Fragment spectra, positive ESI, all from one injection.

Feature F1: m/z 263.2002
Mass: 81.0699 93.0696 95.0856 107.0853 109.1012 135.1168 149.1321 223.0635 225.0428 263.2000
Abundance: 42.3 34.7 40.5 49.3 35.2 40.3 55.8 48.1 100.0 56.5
assignment: [C6H9+] [C7H9+] [C7H11+] [C8H11+] [C8H13+] [C10H15+] [C11H17+] - - [precursor]
Which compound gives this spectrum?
The ion is C17H27O2+. Elutes at 6.7 min.

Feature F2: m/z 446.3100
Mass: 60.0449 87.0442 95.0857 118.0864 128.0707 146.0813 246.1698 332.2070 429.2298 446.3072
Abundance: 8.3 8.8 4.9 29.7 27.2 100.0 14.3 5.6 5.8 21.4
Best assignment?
Formula candidates: C23H44NO7+, score 0.89. The first would be C23H43NO7 as [M+H]+. If C23H44NO7+: fragments: 332.2070 C16H30NO6+, 246.1698 C12H24NO4+, 146.0813 C6H12NO3+, 128.0707 C6H10NO2+, 118.0864 C5H12NO2+, 95.0857 C7H11+, 87.0442 C4H7O2+, 60.0449 C2H6NO+. Elutes at 4.5 min.

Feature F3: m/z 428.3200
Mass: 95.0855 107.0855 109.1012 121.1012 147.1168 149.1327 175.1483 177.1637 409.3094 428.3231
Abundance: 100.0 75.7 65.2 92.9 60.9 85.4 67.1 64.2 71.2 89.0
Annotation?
Formula candidates: C24H46NO3S+, score 0.83. The first would be C24H45NO3S as [M+H]+. If C24H46NO3S+: main product ions: 177.1637 C13H21+, 175.1483 C13H19+, 149.1327 C11H17+, 147.1168 C11H15+, 121.1012 C9H13+, 109.1012 C8H13+, 107.0855 C8H11+, 95.0855 C7H11+. Elutes at 5.8 min.

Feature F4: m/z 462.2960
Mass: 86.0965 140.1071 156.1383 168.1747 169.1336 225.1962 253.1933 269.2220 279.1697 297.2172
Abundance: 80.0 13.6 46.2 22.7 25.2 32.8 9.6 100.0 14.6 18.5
assignment: [C5H12N+] [C8H14NO+] [C9H18NO+] [C11H22N+] [C9H17N2O+] [C13H25N2O+] - [C15H29N2O2+] [C15H23N2O3+] [C16H29N2O3+]
Identity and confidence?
C25H40N3O5+; most likely C25H39N3O5 as [M+H]+. No structure assigned. Elutes at 4.7 min.

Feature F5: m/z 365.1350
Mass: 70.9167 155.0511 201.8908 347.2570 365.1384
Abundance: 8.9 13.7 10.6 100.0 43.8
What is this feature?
Best ion formula, uncertain: C20H22NaO5+. This scan alone may not settle the call. Elutes at 6.6 min.

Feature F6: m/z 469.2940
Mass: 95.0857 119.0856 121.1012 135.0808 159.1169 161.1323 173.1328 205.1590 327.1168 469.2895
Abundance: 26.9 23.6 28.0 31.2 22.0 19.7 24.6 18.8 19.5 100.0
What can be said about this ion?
Formula candidates: C29H41O5+, score 0.88. If C29H41O5+: fragments: 205.1590 C14H21O+, 173.1328 C13H17+, 161.1323 C12H17+, 159.1169 C12H15+, 135.0808 C9H11O+, 121.1012 C9H13+, 119.0856 C9H11+, 95.0857 C7H11+. Elutes at 5.2 min.

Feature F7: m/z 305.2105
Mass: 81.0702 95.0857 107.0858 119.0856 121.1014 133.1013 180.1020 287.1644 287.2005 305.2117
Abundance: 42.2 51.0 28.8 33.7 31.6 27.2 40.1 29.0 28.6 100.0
assignment: [C6H9+] [C7H11+] [C8H11+] [C9H11+] [C9H13+] [C10H13+] - - [C19H27O2+] [precursor]
Annotation?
Best ion formula, uncertain: C19H29O3+. Elutes at 4.5 min.

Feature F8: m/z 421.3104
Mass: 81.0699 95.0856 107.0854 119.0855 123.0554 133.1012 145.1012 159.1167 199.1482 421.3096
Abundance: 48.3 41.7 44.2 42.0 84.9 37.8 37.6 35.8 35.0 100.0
assignment: [C6H9+] [C7H11+] [C8H11+] [C9H11+] - [C10H13+] [C11H13+] [C12H15+] [C15H19+] [precursor]
Best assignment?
Best ion formula, uncertain: C29H41O2+. Elutes at 4.7 min.

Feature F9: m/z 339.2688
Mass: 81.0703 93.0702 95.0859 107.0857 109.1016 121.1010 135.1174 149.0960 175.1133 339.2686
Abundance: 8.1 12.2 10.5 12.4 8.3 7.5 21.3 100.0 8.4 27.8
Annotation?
Formula candidates: C24H35O+, score 0.74. If C24H35O+: fragments: 149.0960 C10H13O+, 135.1174 C10H15+, 121.1010 C9H13+, 109.1016 C8H13+, 107.0857 C8H11+, 95.0859 C7H11+, 93.0702 C7H9+, 81.0703 C6H9+. Elutes at 6.3 min.

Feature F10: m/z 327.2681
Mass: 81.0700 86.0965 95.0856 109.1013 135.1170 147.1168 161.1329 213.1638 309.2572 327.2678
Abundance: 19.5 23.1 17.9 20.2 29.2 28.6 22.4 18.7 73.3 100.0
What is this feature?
Mass differences fit H2O to 309.2572. Fragments with one fitting formula: 161.1329 C12H17+, 147.1168 C11H15+, 135.1170 C10H15+, 109.1013 C8H13+, 95.0856 C7H11+, 86.0965 C5H12N+, 81.0700 C6H9+. Elutes at 4.5 min.

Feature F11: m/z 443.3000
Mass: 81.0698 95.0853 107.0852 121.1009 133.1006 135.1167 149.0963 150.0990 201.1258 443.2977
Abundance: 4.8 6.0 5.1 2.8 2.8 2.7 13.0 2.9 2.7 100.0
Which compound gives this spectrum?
Formula candidates: C24H43O7+, score 0.70. The first would be C24H42O7 as [M+H]+. If C24H43O7+: fragment formulas: 149.0963 C10H13O+, 135.1167 C10H15+, 133.1006 C10H13+, 121.1009 C9H13+, 107.0852 C8H11+, 95.0853 C7H11+, 81.0698 C6H9+. Elutes at 5.1 min.

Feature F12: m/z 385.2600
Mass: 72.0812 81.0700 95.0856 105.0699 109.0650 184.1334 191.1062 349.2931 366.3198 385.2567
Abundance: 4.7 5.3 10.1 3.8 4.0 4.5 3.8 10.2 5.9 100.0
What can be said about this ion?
Fragments with one fitting formula: 109.0650 C7H9O+, 105.0699 C8H9+, 95.0856 C7H11+, 81.0700 C6H9+, 72.0812 C4H10N+. Elutes at 4.6 min.

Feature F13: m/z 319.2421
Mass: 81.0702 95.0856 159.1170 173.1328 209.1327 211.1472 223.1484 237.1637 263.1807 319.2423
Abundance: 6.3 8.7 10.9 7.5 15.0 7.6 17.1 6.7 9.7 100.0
assignment: [C6H9+] [C7H11+] [C12H15+] [C13H17+] [C16H17+] [C16H19+] [C17H19+] [C18H21+] [C20H23+] [precursor]
Identity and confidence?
Best ion formula, uncertain: C24H31+. Elutes at 4.7 min.

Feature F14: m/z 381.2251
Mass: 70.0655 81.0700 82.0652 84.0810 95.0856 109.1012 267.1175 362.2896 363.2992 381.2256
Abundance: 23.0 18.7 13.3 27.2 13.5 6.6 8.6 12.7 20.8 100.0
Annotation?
Fragments with one fitting formula: 109.1012 C8H13+, 95.0856 C7H11+, 84.0810 C5H10N+, 82.0652 C5H8N+, 81.0700 C6H9+, 70.0655 C4H8N+. Elutes at 4.6 min.

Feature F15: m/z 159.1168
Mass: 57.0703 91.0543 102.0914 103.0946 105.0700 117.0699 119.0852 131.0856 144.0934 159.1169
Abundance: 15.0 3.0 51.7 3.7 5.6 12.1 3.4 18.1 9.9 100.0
assignment: [C4H9+] [C7H7+] - - [C8H9+] [C9H9+] [C9H11+] [C10H11+] [C11H12+•] [precursor]
What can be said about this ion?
The ion is C12H15+. Elutes at 4.6 min.
Ranked candidates for C12H16O [M+H-H2O]+: 1,6-dimethyl-3,4-dihydro-2H-naphthalen-1-ol, Cc1ccc2c(c1)CCCC2(C)O: 0.06; 4,6-dimethyl-1,2,3,4-tetrahydronaphthalen-1-ol, Cc1ccc2c(c1)C(C)CCC2O: 0.05; 4,5-dimethyl-1,2,3,4-tetrahydronaphthalen-1-ol, Cc1cccc2c1C(C)CCC2O: 0.04; none of these: 0.85

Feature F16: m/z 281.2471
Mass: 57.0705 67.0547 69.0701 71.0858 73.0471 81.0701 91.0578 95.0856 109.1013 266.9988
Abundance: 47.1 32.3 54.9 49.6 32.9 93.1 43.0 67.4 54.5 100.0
assignment: [C4H9+] [C5H7+] [C5H9+] [C5H11+] - [C6H9+] - [C7H11+] [C8H13+] -
What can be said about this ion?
The ion is C18H33O2+. Elutes at 5.9 min.

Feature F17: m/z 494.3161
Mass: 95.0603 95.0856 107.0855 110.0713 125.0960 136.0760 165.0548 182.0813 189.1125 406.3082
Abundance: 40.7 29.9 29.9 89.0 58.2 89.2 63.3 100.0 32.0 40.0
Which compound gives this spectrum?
Fragments with one fitting formula: 136.0760 C8H10NO+, 125.0960 C8H13O+, 110.0713 C5H8N3+, 107.0855 C8H11+, 95.0856 C7H11+, 95.0603 C5H7N2+. Elutes at 4.4 min.

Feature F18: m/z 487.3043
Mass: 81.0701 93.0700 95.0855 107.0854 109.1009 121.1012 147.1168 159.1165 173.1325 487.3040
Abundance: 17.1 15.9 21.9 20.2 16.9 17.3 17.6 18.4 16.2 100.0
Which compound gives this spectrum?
Fragments with one fitting formula: 173.1325 C13H17+, 159.1165 C12H15+, 147.1168 C11H15+, 121.1012 C9H13+, 109.1009 C8H13+, 107.0854 C8H11+, 95.0855 C7H11+, 93.0700 C7H9+, 81.0701 C6H9+. Elutes at 4.3 min.

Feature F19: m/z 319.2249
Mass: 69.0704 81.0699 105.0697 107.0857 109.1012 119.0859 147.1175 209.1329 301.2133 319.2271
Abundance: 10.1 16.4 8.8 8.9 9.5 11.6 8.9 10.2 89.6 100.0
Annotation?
Fragments with one fitting formula: 119.0859 C9H11+, 109.1012 C8H13+, 107.0857 C8H11+, 105.0697 C8H9+, 81.0699 C6H9+, 69.0704 C5H9+. Elutes at 4.7 min.

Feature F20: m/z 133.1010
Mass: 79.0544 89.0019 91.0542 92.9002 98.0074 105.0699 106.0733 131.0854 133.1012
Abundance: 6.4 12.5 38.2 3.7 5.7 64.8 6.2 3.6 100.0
assignment: [C6H7+] - [C7H7+] - - [C8H9+] - - [precursor]
What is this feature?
C10H13+; most likely C10H14O as [M+H-H2O]+. No structure assigned. This scan alone may not settle the call. Elutes at 5.5 min.
Ranked candidates for C10H14O [M+H-H2O]+: 4-tert-Butylphenol, CC(C)(C)c1ccc(O)cc1: 0.12; p-Cymen-8-ol, Cc1ccc(C(C)(C)O)cc1: 0.04; Cuminyl alcohol, CC(C)c1ccc(CO)cc1: 0.03; none of these: 0.81

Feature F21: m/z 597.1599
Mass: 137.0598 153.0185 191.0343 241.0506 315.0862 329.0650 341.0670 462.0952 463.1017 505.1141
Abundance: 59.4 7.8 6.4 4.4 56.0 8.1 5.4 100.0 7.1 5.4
assignment: [C8H9O2+] [C7H5O4+] [C10H7O4+] [C14H9O4+] [C17H15O6+] [C17H13O7+] [C18H13O7+] [C25H18O9+•] [C25H19O9+] [C27H21O10+]
Which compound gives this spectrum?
Best ion formula, uncertain: C30H29O13+. Elutes at 4.5 min.

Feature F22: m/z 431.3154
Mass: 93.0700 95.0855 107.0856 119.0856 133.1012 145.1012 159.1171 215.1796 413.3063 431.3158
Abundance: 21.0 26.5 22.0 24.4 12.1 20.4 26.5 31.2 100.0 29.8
assignment: [C7H9+] [C7H11+] [C8H11+] [C9H11+] [C10H13+] [C11H13+] [C12H15+] [C16H23+] [C27H41O3+] [precursor]
Annotation?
[M+H-2H2O]+ of C27H46O6; probably CC(CCCC(CO)C(=O)O)C1CCC2C3C(O)CC4CC(O)CCC4(C)C3CC(O)C12C or a near isomer. Likely class: Steroids and steroid derivatives. Elutes at 5.0 min.
Ranked candidates for C27H46O6 [M+H-2H2O]+: CC(CCCC(CO)C(=O)O)C1CCC2C3C(O)CC4CC(O)CCC4(C)C3CC(O)C12C: 0.31; CC(CCC(O)C(C)C(=O)O)C1CCC2C3C(O)CC4CC(O)CCC4(C)C3CC(O)C12C: 0.07; CC(CC(O)CC(C)C1CCC2C3C(O)CC4CC(O)CCC4(C)C3CC(O)C12C)C(=O)O: 0.04; none of these: 0.58

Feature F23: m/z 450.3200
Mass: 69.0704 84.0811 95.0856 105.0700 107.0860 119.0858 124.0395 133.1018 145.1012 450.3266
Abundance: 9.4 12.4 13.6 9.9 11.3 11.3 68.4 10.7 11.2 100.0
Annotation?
Formula candidates: C26H44NO5+, score 0.59. If C26H44NO5+: main product ions: 145.1012 C11H13+, 133.1018 C10H13+, 124.0395 C6H6NO2+, 119.0858 C9H11+, 107.0860 C8H11+, 105.0700 C8H9+, 95.0856 C7H11+, 84.0811 C5H10N+, 69.0704 C5H9+. Elutes at 4.5 min.

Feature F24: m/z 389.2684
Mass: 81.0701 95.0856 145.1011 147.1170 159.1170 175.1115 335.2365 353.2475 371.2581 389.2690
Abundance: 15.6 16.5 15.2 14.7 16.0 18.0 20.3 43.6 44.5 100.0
assignment: [C6H9+] [C7H11+] [C11H13+] [C11H15+] [C12H15+] [C12H15O+] [C24H31O+] [C24H33O2+] [C24H35O3+] [precursor]
What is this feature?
[M+H-2H2O]+ of C24H40O6; probably CC(CCC(=O)O)C1CCC2C3C(O)C(O)C4CC(O)CCC4(C)C3CC(O)C12C or a near isomer. Likely class: Steroids and steroid derivatives. Elutes at 4.9 min.
Ranked candidates: 3beta,7alpha,12alpha-Trihydroxychol-5-en-24-oic Acid, CC(CCC(=O)O)C1CCC2C3C(O)C=C4CC(O)CCC4(C)C3CC(O)C12C as [M+H-H2O]+: 0.11; CC(CCC(=O)O)C1CCC2C3C(O)C(O)C4CC(O)CCC4(C)C3CC(O)C12C as [M+H-2H2O]+: 0.05; CC(CCC(=O)O)C1CCC2C3C(=O)C(O)C4CC(O)CCC4(C)C3CCC12C as [M+H-H2O]+: 0.04; none of these: 0.80

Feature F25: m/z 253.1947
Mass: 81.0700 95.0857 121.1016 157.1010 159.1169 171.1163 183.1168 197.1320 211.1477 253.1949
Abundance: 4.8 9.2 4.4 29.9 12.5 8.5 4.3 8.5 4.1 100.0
assignment: [C6H9+] [C7H11+] [C9H13+] [C12H13+] [C12H15+] [C13H15+] [C14H15+] [C15H17+] [C16H19+] [precursor]
Annotation?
C19H25+; most likely C19H28O2 as [M+H-2H2O]+. No structure assigned. Elutes at 6.5 min.
Ranked candidates for C19H28O2 [M+H-2H2O]+: CC12C=CCC1C1C(O)C=C3CC(O)CCC3(C)C1CC2 (in silico): 0.07; CC12CCC(O)CC1=CC=C1C2CCC2(C)C(O)CCC12: 0.06; CC12CCC=CC1=CC(O)C1C2CCC2(C)C(O)CCC12 (in silico): 0.03; none of these: 0.84

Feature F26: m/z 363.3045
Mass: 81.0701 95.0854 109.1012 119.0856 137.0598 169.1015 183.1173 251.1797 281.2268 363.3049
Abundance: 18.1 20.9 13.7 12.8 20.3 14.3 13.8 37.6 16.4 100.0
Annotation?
Fragments with one fitting formula: 169.1015 C13H13+, 119.0856 C9H11+, 109.1012 C8H13+, 95.0854 C7H11+, 81.0701 C6H9+. Elutes at 4.9 min.

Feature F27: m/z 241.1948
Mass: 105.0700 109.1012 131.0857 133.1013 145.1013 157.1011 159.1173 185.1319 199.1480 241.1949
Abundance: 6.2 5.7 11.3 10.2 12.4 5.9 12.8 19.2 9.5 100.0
assignment: [C8H9+] [C8H13+] [C10H11+] [C10H13+] [C11H13+] [C12H13+] [C12H15+] [C14H17+] [C15H19+] [precursor]
Annotation?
C18H25+; most likely C18H28O2 as [M+H-2H2O]+. No structure assigned. Elutes at 4.6 min.
Ranked candidates: 19 norandrosterone, CC12CCC3C4CCC(O)CC4CCC3C1CCC2=O as [M+H-2H2O]+: 0.25; CC1=C2CCC3C4=C(CCC3C2CC1)CC(O)CC4 as [M+H-H2O]+: 0.08; CC12CCC3C4=C(CCCC4)CCC3C1CCC2=O as [M+H-H2O]+: 0.03; none of these: 0.64

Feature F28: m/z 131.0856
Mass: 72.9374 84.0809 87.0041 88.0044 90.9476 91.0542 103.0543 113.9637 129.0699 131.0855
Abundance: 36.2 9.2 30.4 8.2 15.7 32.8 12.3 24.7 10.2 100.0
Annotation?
Mass differences fit C2H4 to 103.0543. Fragments with one fitting formula: 129.0699 C10H9+, 103.0543 C8H7+, 91.0542 C7H7+. Elutes at 4.8 min.

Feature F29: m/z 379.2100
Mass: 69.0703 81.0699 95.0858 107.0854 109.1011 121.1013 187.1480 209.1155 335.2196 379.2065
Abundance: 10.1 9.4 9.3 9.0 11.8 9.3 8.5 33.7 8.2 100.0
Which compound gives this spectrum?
Mass differences fit CO2 to 335.2196. Fragments with one fitting formula: 121.1013 C9H13+, 109.1011 C8H13+, 107.0854 C8H11+, 95.0858 C7H11+, 81.0699 C6H9+, 69.0703 C5H9+. Elutes at 4.8 min.

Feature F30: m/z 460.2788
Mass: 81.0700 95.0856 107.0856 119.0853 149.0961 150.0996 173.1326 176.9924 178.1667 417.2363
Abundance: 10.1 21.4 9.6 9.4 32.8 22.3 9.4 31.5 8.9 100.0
assignment: [C6H9+] [C7H11+] [C8H11+] [C9H11+] [C10H13O+] - [C13H17+] [C3H7NaO5P+] - [C19H39NaO6P+]
Identity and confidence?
C21H44NNaO6P+; most likely C21H44NO6P as [M+Na]+. No structure assigned. Elutes at 6.4 min.

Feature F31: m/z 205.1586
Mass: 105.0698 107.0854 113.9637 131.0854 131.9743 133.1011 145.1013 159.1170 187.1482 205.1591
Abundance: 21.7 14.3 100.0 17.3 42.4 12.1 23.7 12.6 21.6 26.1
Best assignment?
The ion is C14H21O+. Elutes at 6.4 min.

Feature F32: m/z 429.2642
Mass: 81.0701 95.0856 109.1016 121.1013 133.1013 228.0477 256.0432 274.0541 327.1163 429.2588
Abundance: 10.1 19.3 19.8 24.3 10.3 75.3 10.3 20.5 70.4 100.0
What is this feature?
Fragments with one fitting formula: 133.1013 C10H13+, 121.1013 C9H13+, 109.1016 C8H13+, 95.0856 C7H11+, 81.0701 C6H9+. Elutes at 4.8 min.

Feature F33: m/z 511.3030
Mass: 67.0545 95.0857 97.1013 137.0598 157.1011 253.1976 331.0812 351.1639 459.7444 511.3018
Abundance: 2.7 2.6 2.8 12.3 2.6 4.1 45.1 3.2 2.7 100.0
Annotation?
Best ion formula, uncertain: C29H44NaO6+. This ion alone may not settle the call. Elutes at 4.9 min.

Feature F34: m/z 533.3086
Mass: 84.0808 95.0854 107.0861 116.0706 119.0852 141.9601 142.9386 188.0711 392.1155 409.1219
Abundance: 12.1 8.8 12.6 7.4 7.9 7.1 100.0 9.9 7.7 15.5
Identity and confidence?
Fragments with one fitting formula: 119.0852 C9H11+, 116.0706 C5H10NO2+, 107.0861 C8H11+, 95.0854 C7H11+, 84.0808 C5H10N+. Elutes at 4.4 min.

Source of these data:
Sample origin: Mus musculus
Acquired on: Q Exactive
Sample metadata: method: C18 reverse phase, positive mode, Q Exactive; material: stool; time: pre sleep deprivation; sleep: sleep deprivation; extract: methanol-water (1:1); treatment: MV; latitude and longitude as deposited: 42.06 N, 87.67 W; strain: C57BL/6N
Study: ONR Primary - Stool
